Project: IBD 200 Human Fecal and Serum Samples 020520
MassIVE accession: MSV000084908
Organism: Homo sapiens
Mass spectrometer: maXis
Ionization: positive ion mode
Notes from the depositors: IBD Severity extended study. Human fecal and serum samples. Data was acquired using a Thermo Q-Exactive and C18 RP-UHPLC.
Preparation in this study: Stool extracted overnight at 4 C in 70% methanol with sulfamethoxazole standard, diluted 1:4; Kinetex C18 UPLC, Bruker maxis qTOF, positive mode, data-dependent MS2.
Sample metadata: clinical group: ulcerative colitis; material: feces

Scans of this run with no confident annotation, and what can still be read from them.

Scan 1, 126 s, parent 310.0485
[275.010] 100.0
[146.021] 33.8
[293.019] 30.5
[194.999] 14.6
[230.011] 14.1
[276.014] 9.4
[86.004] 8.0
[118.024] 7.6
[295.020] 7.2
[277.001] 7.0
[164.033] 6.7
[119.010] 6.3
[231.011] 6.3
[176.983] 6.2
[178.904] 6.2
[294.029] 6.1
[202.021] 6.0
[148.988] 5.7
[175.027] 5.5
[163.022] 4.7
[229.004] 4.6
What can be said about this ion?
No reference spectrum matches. Formula candidates: C12H12N3O5S+, score 0.84. Top candidate: [M+H]+ of C12H11N3O5S. Assuming C12H12N3O5S+: peaks explained: 293.019 C12H9N2O5S+, 275.010 C12H7N2O4S+, 176.983 C5H5O5S+, 164.033 C8H6NO3+, 148.988 C4H5O4S+, 86.004 C3H4NS+. Mass differences fit NH3 to 293.019, H2O + NH3 to 275.010.

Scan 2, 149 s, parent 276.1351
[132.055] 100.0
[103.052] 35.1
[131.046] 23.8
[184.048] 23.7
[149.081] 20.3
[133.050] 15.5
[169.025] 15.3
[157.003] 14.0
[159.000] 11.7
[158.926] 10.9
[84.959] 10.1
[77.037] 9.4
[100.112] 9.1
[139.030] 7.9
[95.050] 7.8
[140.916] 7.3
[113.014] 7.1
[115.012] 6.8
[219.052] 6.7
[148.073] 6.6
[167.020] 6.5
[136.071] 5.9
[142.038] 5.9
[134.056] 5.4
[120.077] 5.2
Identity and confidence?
Likely calcium adduct ion: CaC10H24N2O4+.

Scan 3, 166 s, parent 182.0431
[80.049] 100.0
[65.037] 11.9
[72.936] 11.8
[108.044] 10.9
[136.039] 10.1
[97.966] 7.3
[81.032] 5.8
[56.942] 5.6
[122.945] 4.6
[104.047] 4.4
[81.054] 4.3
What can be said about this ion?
Likely formula C8H7NO4 ([M+H]+, ion C8H8NO4+).
Peak formulas, by exact mass: 65.037 = C5H5+; 80.049 = C5H6N+; 81.032 = C5H5O+; 104.047 = C7H6N+; 108.044 = C6H6NO+; 136.039 = C7H6NO2+

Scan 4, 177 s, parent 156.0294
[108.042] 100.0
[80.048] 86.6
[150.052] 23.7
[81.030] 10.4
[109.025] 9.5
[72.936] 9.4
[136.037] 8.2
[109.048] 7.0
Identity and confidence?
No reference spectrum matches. Formula candidates: C6H6NO4+, score 0.80.

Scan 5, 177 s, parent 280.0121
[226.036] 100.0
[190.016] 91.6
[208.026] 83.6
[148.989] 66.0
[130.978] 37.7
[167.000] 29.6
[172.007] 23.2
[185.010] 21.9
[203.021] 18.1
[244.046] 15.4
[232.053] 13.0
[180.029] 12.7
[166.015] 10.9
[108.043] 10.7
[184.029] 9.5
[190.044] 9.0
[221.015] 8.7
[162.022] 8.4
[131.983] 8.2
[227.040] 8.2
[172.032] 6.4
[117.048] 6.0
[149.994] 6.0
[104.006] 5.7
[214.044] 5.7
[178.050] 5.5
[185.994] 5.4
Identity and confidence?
Likely metal adduct ion.

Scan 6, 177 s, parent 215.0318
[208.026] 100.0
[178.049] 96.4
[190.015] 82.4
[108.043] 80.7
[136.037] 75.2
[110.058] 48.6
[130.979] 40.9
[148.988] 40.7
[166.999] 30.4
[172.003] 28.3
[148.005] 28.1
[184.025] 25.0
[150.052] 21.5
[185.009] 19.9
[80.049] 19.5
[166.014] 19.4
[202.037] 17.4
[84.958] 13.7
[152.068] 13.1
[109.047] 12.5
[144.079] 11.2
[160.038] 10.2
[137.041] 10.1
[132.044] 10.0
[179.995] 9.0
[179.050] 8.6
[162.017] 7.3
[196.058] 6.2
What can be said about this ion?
Likely calcium adduct ion: CaC6H11N2O4+.

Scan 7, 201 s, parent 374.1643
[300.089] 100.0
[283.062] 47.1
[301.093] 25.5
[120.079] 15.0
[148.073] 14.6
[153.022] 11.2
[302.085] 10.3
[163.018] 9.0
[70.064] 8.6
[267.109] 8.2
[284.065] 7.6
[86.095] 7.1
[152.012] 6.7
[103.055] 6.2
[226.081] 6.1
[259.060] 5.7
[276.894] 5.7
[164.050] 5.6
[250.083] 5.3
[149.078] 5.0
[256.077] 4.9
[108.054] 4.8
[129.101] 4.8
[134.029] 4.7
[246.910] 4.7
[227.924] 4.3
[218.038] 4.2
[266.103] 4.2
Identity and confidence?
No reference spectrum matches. No formula scored well. By mass alone: 86.095 C5H12N+, 70.064 C4H8N+.

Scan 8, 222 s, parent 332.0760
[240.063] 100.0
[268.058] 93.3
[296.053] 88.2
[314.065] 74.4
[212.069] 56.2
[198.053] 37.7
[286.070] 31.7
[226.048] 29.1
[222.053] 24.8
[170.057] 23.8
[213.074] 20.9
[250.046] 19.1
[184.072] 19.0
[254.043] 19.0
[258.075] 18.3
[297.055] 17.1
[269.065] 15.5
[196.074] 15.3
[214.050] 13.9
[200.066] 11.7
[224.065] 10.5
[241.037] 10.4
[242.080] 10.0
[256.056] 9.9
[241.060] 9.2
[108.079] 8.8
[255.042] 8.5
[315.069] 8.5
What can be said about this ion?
Likely formula C16H13NO7 ([M+H]+, ion C16H14NO7+).
Peak formulas, by exact mass: 170.057 = C11H8NO+; 184.072 = C12H10NO+; 196.074 = C13H10NO+; 198.053 = C12H8NO2+; 212.069 = C13H10NO2+; 214.050 = C12H8NO3+; 222.053 = C14H8NO2+; 226.048 = C13H8NO3+; 240.063 = C14H10NO3+; 242.080 = C14H12NO3+; 250.046 = C15H8NO3+; 254.043 = C14H8NO4+; 256.056 = C14H10NO4+; 258.075 = C14H12NO4+; 268.058 = C15H10NO4+; 286.070 = C15H12NO5+; 296.053 = C16H10NO5+; 314.065 = C16H12NO6+

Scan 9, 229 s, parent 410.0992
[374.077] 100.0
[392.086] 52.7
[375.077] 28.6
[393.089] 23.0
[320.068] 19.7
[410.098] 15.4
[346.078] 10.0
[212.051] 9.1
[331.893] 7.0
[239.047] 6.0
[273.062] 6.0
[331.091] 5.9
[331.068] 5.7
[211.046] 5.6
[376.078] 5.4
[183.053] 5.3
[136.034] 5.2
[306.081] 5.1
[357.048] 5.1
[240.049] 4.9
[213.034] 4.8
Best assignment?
Likely formula C20H15N3O7 ([M+H]+, ion C20H16N3O7+). This scan alone may not settle the call.
Peak formulas, by exact mass: 183.053 = C11H7N2O+; 240.049 = C10H10NO6+; 273.062 = C17H9N2O2+; 331.068 = C19H11N2O4+; 346.078 = C19H12N3O4+; 392.086 = C20H14N3O6+; 410.098 = precursor

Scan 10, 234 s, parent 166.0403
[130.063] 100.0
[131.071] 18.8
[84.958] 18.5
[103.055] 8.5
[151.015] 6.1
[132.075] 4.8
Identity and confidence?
Tentative composition C9H9ClN+.
Peak formulas, by exact mass: 103.055 = C8H7+; 130.063 = C9H8N+

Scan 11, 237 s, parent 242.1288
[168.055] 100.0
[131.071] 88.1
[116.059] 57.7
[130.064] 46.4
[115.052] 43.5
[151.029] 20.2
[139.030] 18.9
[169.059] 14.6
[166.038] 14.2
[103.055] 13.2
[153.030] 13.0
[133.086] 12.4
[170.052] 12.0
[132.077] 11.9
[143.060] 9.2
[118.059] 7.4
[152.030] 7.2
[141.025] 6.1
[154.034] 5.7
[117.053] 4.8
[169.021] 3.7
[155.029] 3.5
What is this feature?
Tentatively threo-Dihydrobupropion, CC(NC(C)(C)C)C(O)c1cccc(Cl)c1 (C13H20ClNO, [M+H]+). Likely class: Benzene and substituted derivatives.
Candidates for C13H20ClNO [M+H]+, with the chance of each: threo-Dihydrobupropion, CC(NC(C)(C)C)C(O)c1cccc(Cl)c1, p=0.69; something else, p=0.31
Peak formulas, by exact mass: 115.052 = C9H7+; 139.030 = C8H8Cl+; 143.060 = C8H12Cl+; 168.055 = C9H11ClN+

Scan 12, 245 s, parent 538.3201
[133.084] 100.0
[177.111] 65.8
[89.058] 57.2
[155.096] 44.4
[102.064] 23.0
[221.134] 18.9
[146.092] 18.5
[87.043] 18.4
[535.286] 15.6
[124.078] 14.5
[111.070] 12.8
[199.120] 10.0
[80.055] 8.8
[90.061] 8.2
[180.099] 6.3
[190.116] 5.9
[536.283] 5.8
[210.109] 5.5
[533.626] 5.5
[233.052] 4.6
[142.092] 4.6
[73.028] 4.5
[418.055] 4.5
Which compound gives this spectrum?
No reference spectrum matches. No formula scored well. By mass alone: 89.058 C4H9O2+, 87.043 C4H7O2+.

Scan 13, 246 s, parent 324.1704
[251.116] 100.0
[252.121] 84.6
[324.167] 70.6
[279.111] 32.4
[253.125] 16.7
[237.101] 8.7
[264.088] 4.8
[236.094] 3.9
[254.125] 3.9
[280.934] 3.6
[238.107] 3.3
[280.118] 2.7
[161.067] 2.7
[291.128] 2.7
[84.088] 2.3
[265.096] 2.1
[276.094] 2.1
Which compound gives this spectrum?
[M+H]+ of C19H21N3O2; a weak lead is COc1ccc(-c2nc3ccc(C)cn3c2CC(=O)N(C)C)cc1 or something close to it. Likely class: Azoles.
Candidates for C19H21N3O2 [M+H]+, with the chance of each: COc1ccc(-c2nc3ccc(C)cn3c2CC(=O)N(C)C)cc1, p=0.13; Cc1ccc(-c2[nH]c3cc(=O)c(C)cn3c2CC(=O)N(C)C)cc1, p=0.06; Cc1ccc(-c2nc3c(O)cc(C)cn3c2CC(=O)N(C)C)cc1, p=0.05; something else, p=0.76
Peak formulas, by exact mass: 237.101 = C15H13N2O+; 251.116 = C16H15N2O+; 279.111 = C17H15N2O2+; 324.167 = precursor

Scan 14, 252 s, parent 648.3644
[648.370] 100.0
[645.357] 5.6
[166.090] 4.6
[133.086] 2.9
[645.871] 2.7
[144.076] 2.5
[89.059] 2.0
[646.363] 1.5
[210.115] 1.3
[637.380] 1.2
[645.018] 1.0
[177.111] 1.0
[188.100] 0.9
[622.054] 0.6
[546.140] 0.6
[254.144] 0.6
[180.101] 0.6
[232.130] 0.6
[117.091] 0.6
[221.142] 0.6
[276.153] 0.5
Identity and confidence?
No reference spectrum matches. No formula scored well. By mass alone: 117.091 C6H13O2+, 89.059 C4H9O2+.

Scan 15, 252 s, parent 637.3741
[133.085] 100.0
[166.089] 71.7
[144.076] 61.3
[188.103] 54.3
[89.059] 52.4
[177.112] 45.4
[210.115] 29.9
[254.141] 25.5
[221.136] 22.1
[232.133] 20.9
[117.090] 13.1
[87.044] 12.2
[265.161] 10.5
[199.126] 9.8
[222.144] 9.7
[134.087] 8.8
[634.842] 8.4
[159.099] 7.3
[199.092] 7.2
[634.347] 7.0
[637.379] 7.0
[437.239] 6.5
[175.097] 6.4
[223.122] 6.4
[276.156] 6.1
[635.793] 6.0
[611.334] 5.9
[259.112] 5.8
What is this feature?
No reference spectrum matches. No formula scored well. By mass alone: 89.059 C4H9O2+, 87.044 C4H7O2+.

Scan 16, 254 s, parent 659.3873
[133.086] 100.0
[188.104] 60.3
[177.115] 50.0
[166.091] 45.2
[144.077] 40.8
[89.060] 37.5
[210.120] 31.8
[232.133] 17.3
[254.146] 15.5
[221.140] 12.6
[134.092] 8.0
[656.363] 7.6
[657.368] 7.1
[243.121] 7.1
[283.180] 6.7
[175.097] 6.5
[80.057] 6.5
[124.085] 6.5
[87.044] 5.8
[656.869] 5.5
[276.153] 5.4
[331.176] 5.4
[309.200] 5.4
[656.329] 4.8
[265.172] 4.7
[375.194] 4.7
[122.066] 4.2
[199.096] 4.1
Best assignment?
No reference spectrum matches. No formula scored well. By mass alone: 89.060 C4H9O2+, 87.044 C4H7O2+.

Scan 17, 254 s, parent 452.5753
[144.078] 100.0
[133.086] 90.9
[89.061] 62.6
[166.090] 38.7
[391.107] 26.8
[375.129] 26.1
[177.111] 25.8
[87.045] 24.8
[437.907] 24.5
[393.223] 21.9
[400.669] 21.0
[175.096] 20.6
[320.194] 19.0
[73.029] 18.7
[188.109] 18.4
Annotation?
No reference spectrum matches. No formula scored well. By mass alone: 87.045 C4H7O2+, 73.029 C3H5O2+.

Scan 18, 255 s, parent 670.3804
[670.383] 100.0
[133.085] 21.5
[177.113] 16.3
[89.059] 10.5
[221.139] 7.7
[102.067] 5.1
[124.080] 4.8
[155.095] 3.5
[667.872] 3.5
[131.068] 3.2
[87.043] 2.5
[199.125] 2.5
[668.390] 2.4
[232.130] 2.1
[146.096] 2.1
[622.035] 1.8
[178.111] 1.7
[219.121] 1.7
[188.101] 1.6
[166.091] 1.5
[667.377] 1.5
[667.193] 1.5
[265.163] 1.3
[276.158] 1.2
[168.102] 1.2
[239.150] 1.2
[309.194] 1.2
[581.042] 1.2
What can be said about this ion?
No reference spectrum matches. No formula scored well. By mass alone: 89.059 C4H9O2+, 87.043 C4H7O2+.

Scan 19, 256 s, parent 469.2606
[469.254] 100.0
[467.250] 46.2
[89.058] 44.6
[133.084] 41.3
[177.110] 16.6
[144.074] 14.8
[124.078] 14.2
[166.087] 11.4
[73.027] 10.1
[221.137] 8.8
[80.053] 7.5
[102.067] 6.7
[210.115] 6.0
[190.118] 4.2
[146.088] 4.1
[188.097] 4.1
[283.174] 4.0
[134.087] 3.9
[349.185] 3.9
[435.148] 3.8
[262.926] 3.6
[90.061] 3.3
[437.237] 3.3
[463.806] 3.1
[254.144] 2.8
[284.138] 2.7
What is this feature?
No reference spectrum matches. No formula scored well. By mass alone: 89.058 C4H9O2+, 73.027 C3H5O2+.
